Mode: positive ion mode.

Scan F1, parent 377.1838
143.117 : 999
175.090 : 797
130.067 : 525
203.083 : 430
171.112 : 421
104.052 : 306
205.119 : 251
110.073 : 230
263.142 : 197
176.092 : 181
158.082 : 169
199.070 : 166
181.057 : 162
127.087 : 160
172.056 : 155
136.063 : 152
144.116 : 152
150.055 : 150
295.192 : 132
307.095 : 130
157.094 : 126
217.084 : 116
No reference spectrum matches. No formula scored well. By mass alone: 127.087 C6H11N2O+. Retention 1.2 min.

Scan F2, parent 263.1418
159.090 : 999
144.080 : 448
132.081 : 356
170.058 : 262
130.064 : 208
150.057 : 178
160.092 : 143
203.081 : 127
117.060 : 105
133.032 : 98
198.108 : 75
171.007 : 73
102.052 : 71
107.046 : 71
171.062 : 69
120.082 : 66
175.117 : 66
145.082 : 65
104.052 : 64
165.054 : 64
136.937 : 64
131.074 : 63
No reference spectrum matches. Formula candidates: C11H23N2O3S+ (65% of fragment height). Retention 1.1 min.

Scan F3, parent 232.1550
144.102 : 999 C7H14NO2+ (loss of C4H8O2)
232.153 : 773 C11H22NO4+ precursor
173.080 : 643 C8H13O4+ (loss of C3H9N)
174.082 : 176
129.079 : 136
145.105 : 114
175.081 : 114
124.111 : 108 C8H14N+
165.035 : 105
132.100 : 99 C6H14NO2+
85.027 : 91 C4H5O2+
141.141 : 85
187.003 : 76
164.029 : 72
187.143 : 72
140.985 : 71
188.159 : 68
130.081 : 65
158.971 : 65
166.981 : 65
113.964 : 64
136.061 : 64 C4H10NO4+ (loss of C7H12)
Best ion formula, uncertain: C11H22NO4+. This scan alone may not settle the call. Retention 0.8 min.

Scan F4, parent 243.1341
141.101 : 999 C7H13N2O+
113.106 : 706 C6H13N2+
110.024 : 574 C5H4NO2+
225.158 : 319
166.085 : 311 C9H12NO2+ (loss of C2H7NO2)
110.071 : 269
152.142 : 206 C10H18N+ (loss of CHNO4)
129.100 : 190
197.160 : 181
136.066 : 163
98.023 : 148 C4H4NO2+
124.041 : 138
163.967 : 137
136.930 : 133
112.048 : 132
159.112 : 132 C7H15N2O2+ (loss of C4H4O2)
187.110 : 126
141.065 : 121 C6H9N2O2+
104.103 : 118
112.115 : 118
212.097 : 116
180.144 : 107
Best ion formula, uncertain: C11H19N2O4+. This scan alone may not settle the call. Retention 0.6 min.

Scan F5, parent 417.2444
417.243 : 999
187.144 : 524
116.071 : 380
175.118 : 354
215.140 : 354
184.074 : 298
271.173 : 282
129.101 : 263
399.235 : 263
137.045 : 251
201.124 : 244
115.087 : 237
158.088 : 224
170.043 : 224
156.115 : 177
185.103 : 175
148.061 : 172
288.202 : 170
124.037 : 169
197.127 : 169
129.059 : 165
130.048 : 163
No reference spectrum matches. Formula candidates: C17H33N6O6+ (91% of fragment height). Mass differences fit H2O to 399.235, C5H7NO3 to 288.202. By mass alone: 116.071 C5H10NO2+, 115.087 C5H11N2O+. Retention 0.8 min.

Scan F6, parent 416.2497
171.113 : 999 C8H15N2O2+
143.117 : 912 C7H15N2O+
147.076 : 642 C5H11N2O3+
129.102 : 363 C6H13N2O+
157.096 : 284 C7H13N2O2+
225.158 : 272 C12H21N2O2+
186.124 : 251
270.181 : 215 C13H24N3O3+
185.163 : 190
228.135 : 181 C10H18N3O3+
271.183 : 177
141.100 : 168
169.094 : 156
252.087 : 149
172.112 : 144 C12H14N+
148.062 : 141
183.144 : 141
285.147 : 138
136.060 : 137
175.117 : 135 C6H15N4O2+
130.066 : 133 C9H8N+
169.132 : 122
Best ion formula, uncertain: C18H34N5O6+. This scan alone may not settle the call. Retention 1.7 min.

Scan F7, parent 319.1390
188.070 : 999 C11H10NO2+
130.064 : 527 C9H8N+
146.060 : 494 C9H8NO+
170.057 : 330
159.089 : 322
132.080 : 317 C9H10N+
243.077 : 287 C13H11N2O3+ (loss of C2H8N2O)
171.092 : 255 C11H11N2+
169.079 : 237
211.085 : 177 C13H11N2O+
285.079 : 162
158.080 : 148 C7H12NO3+
118.065 : 144 C8H8N+
131.068 : 141
184.073 : 132
143.072 : 127
225.064 : 125 C13H9N2O2+ (loss of C2H10N2O2)
273.128 : 125
187.086 : 115 C11H11N2O+
221.062 : 114
239.083 : 110
244.081 : 109
Tentatively Asn-Trp, NC(=O)CC(N)C(=O)NC(Cc1c[nH]c2ccccc12)C(=O)O or a related isomer (C15H18N4O4, [M+H]+). Retention 1.6 min.
Ranked candidates for C15H18N4O4 [M+H]+: Asn-Trp, NC(=O)CC(N)C(=O)NC(Cc1c[nH]c2ccccc12)C(=O)O 0.70; something else 0.30

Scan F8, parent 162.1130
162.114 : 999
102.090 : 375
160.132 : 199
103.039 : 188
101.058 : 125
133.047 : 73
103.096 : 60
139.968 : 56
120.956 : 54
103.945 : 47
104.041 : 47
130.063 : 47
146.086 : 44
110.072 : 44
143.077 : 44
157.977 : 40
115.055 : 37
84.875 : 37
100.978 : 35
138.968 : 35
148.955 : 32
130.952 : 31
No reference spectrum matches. No formula scored well. Mass differences fit C3H9N to 103.039. By mass alone: 103.039 C4H7O3+. Retention 0.3 min.

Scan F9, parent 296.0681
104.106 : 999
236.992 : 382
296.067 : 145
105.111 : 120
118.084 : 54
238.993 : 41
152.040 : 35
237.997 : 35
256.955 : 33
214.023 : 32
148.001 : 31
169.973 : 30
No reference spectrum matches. No formula scored well. Retention 0.3 min.

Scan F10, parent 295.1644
120.080 : 999 C8H10N+
166.085 : 594 C9H12NO2+
231.113 : 225 C13H15N2O2+ (loss of C2H8O2)
136.074 : 165 C8H10NO+
110.072 : 127
186.090 : 102 C12H12NO+
165.055 : 101 C9H9O3+
121.083 : 80
103.055 : 74 C8H7+
182.080 : 69 C9H12NO3+
107.050 : 65
167.089 : 47
277.127 : 46
123.045 : 40
156.073 : 38
224.099 : 37
287.183 : 37
204.097 : 36
131.048 : 34
284.136 : 32
Best ion formula, uncertain: C15H23N2O4+. Retention 1.1 min.
Ranked candidates for C15H22N2O4 [M+H]+: H-Leu-Tyr-OH, CC(C)CC(N)C(=O)NC(Cc1ccc(O)cc1)C(=O)O 0.07; 2-(6-aminohexanoylamino)-3-(4-hydroxyphenyl)propanoic acid, NCCCCCC(=O)NC(Cc1ccc(O)cc1)C(=O)O 0.06; something else 0.87

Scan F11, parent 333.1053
159.092 : 999 C10H11N2+
187.107 : 858
185.166 : 797
170.042 : 527 C5H9NNaO4+
333.103 : 472 C14H18N2NaO6+ precursor
132.078 : 396 C7H11NNa+
144.077 : 354 C8H11NNa+
142.065 : 312 C10H8N+
142.086 : 282 C7H12NO2+
160.093 : 276
315.089 : 236
275.103 : 232 C14H15N2O4+ (loss of H3NaO2)
165.055 : 223 C9H9O3+
194.057 : 221 C11H9NNaO+
199.182 : 217
124.077 : 213
158.051 : 207
186.165 : 177
234.044 : 177
317.109 : 175
158.083 : 162
287.129 : 160
Likely Glutamyltyrosine, NC(CCC(=O)NC(Cc1ccc(O)cc1)C(=O)O)C(=O)O (C14H18N2O6, [M+Na]+). Likely class: Carboxylic acids and derivatives. This ion alone may not settle the call. Retention 1.0 min.

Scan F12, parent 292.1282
188.069 : 999 C11H10NO2+
146.058 : 654
136.076 : 401 C8H10NO+
120.081 : 237 C8H10N+
159.090 : 231 C10H11N2+
142.064 : 170 C10H8N+
144.082 : 166
189.072 : 166
205.091 : 157
171.061 : 148
197.055 : 138 C8H9N2O4+ (loss of C6H9N)
170.060 : 137 C11H8NO+
130.063 : 113
110.070 : 108 C5H8N3+
132.080 : 84 C9H10N+
115.080 : 80
215.037 : 79
107.050 : 78 C7H7O+
185.973 : 77
165.060 : 76
191.084 : 76
229.973 : 76
Best ion formula, uncertain: C14H18N3O4+. Retention 1.5 min.
Ranked candidates for C14H17N3O4 [M+H]+: NC(CO)C(=O)NC(Cc1c[nH]c2ccccc12)C(=O)O 0.39; something else 0.61

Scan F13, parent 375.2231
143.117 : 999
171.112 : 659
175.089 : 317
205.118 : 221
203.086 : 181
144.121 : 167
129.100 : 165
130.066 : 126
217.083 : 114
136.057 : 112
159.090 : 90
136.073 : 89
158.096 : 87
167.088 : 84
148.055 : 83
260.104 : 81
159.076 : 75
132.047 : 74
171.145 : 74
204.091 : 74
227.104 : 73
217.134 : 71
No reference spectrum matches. No formula scored well. By mass alone: 158.096 C11H12N+, 130.066 C9H8N+. Retention 1.2 min.

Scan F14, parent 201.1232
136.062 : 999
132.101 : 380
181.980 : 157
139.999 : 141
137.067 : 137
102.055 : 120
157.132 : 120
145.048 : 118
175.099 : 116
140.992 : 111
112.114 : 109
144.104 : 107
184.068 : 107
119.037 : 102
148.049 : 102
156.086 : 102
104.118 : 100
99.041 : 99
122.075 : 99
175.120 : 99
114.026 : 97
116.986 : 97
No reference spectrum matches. Formula candidates: C9H17N2O3+ (38% of fragment height). Mass differences fit CO2 to 157.132. By mass alone: 102.055 C4H8NO2+. Retention 0.7 min.

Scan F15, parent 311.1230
136.075 : 999 C8H10NO+ tyrosine immonium
165.054 : 562 C9H9O3+
123.042 : 280 C7H7O2+
119.048 : 201 C8H7O+
182.081 : 192 C9H12NO3+
147.044 : 129 C9H7O2+
137.078 : 114
102.057 : 92
166.055 : 90
160.075 : 70 C10H10NO+
135.069 : 69
107.049 : 67 C7H7O+ hydroxybenzyl
140.070 : 67 C7H10NO2+
91.053 : 65 C7H7+ benzyl/tropylium
125.046 : 60
95.051 : 57
120.081 : 57 C8H10N+ phenylalanine immonium
188.076 : 56
133.060 : 54 C4H9N2O3+
223.107 : 53 C11H15N2O3+ (loss of C3H4O3)
129.063 : 52
116.073 : 45
Likely Glutamyltyrosine, NC(CCC(=O)NC(Cc1ccc(O)cc1)C(=O)O)C(=O)O (C14H18N2O6, [M+H]+). Likely class: Carboxylic acids and derivatives. Retention 1.0 min.
Ranked candidates for C14H18N2O6 [M+H]+: Glutamyltyrosine, NC(CCC(=O)NC(Cc1ccc(O)cc1)C(=O)O)C(=O)O 0.88; something else 0.12

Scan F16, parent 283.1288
136.075 : 999 C8H10NO+
165.053 : 609 C9H9O3+
120.079 : 336 C8H10N+
147.044 : 310 C9H7O2+
182.082 : 240 C9H12NO3+
103.057 : 173
166.057 : 150
162.054 : 136 C9H8NO2+
135.068 : 122
137.047 : 118
123.043 : 113 C7H7O2+
237.125 : 102
121.081 : 97
119.048 : 96 C8H7O+
191.116 : 87 C11H15N2O+ (loss of C2H4O4)
150.078 : 75
170.913 : 72
137.083 : 70
124.002 : 64
110.071 : 62
177.928 : 60
162.095 : 54
Tentatively Thr-Tyr, CC(O)C(N)C(=O)NC(Cc1ccc(O)cc1)C(=O)O or a related isomer (C13H18N2O5, [M+H]+). Likely class: Carboxylic acids and derivatives. Retention 0.5 min.
Ranked candidates for C13H18N2O5 [M+H]+: Thr-Tyr, CC(O)C(N)C(=O)NC(Cc1ccc(O)cc1)C(=O)O 0.55; CC(OC(=O)C(N)Cc1ccc(O)cc1)C(N)C(=O)O 0.04; CC(N)C(O)C(=O)NC(Cc1ccc(O)cc1)C(=O)O (in silico) 0.03; something else 0.38

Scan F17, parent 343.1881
284.138 : 999 C16H18N3O2+ (loss of CH5N3)
130.064 : 757 C9H8N+
155.081 : 631 C7H11N2O2+
136.076 : 583 C8H10NO+
343.188 : 490 C17H23N6O2+ precursor
170.059 : 437 C11H8NO+
153.066 : 235 C7H9N2O2+
285.141 : 134
157.076 : 121 C10H9N2+
159.089 : 119
283.152 : 111 C16H19N4O+ (loss of CH4N2O)
239.116 : 104
165.055 : 102
171.065 : 102
156.088 : 96 C5H10N5O+
171.093 : 96 C11H11N2+
137.076 : 94
313.198 : 92
162.058 : 91
256.150 : 86
132.081 : 85 C9H10N+
119.048 : 75 C8H7O+
Best ion formula, uncertain: C17H23N6O2+. This scan alone may not settle the call. Retention 1.0 min.
Ranked candidates for C17H22N6O2 [M+H]+: NC(N)=NCCCC1NC(=O)C(Cc2c[nH]c3ccccc23)NC1=O 0.25; something else 0.75

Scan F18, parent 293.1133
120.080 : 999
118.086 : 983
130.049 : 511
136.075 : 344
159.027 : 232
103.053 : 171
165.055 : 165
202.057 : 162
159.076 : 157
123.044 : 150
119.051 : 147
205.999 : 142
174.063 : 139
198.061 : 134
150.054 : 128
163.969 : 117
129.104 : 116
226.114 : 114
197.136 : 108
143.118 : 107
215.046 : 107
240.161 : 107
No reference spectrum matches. Formula candidates: C14H17N2O5+ (77% of fragment height). By mass alone: 130.049 C5H8NO3+, 118.086 C5H12NO2+. Retention 0.5 min.

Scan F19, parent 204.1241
144.101 : 999 C7H14NO2+ (loss of C2H4O2)
204.122 : 501 C9H18NO4+ precursor
129.079 : 213
145.049 : 127 C6H9O4+ (loss of C3H9N)
146.981 : 108
145.104 : 100
138.964 : 68
102.089 : 61
132.070 : 57
158.125 : 57
110.072 : 54
184.071 : 54
156.975 : 51
157.972 : 49
132.946 : 48
98.097 : 48 C6H12N+
98.980 : 48
137.043 : 46
85.026 : 45
121.951 : 45
173.030 : 45
84.081 : 44 C5H10N+
Best ion formula, uncertain: C9H18NO4+. Retention 0.3 min.

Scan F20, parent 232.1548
144.102 : 999 C7H14NO2+ (loss of C4H8O2)
232.152 : 859 C11H22NO4+ precursor
173.082 : 775 C8H13O4+ (loss of C3H9N)
98.975 : 244
145.105 : 242
132.103 : 220
162.111 : 164 C7H16NO3+ (loss of C4H6O)
136.930 : 154
146.111 : 151
110.074 : 150
129.078 : 143
187.146 : 143
207.003 : 133
118.944 : 121
100.076 : 109 C5H10NO+
169.985 : 104
211.972 : 103
155.972 : 99
146.053 : 97
180.005 : 97
221.953 : 97
188.004 : 96
Best ion formula, uncertain: C11H22NO4+. Retention 0.8 min.

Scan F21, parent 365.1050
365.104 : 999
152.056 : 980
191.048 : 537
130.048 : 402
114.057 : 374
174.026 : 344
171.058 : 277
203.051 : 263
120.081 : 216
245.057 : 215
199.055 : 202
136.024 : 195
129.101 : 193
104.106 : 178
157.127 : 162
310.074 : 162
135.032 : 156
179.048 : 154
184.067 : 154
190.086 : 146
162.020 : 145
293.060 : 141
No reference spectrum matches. No formula scored well. Mass differences fit C6H10O5 to 203.051. By mass alone: 120.081 C8H10N+, 104.106 C5H14NO+. Commonly read as 120.081 (phenylalanine immonium), 104.106 (choline), though other structures fit. Retention 0.8 min.

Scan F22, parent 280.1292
200.071 : 999 C12H10NO2+ (loss of CH8N2O2)
175.086 : 796 C10H11N2O+
172.075 : 485 C11H10NO+
120.080 : 471 C8H10N+
182.061 : 454 C12H8NO+ (loss of CH10N2O3)
103.053 : 259 C8H7+
130.066 : 214
91.054 : 194 C7H7+
157.064 : 188 C11H9O+
176.090 : 147
221.019 : 144
104.105 : 144 C5H14NO+
144.080 : 124 C10H10N+
201.073 : 114
246.077 : 108
221.093 : 107 C11H13N2O3+ (loss of C2H5NO)
183.064 : 105
104.050 : 102 C7H6N+
131.049 : 100 C9H7O+
121.085 : 94
154.066 : 84 C11H8N+
184.069 : 78
Likely asparaginyl-phenylalanine, NC(=O)CC(N)C(=O)NC(Cc1ccccc1)C(=O)O or a close isomer (C13H17N3O4, [M+H]+). Retention 0.9 min.
Ranked candidates for C13H17N3O4 [M+H]+: asparaginyl-phenylalanine, NC(=O)CC(N)C(=O)NC(Cc1ccccc1)C(=O)O 0.78; something else 0.22

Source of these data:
Source: Mus musculus
Instrument: maXis
Preparation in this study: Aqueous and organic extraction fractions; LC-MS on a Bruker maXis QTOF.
Extract: aqueous
Dataset: Mouse dataset
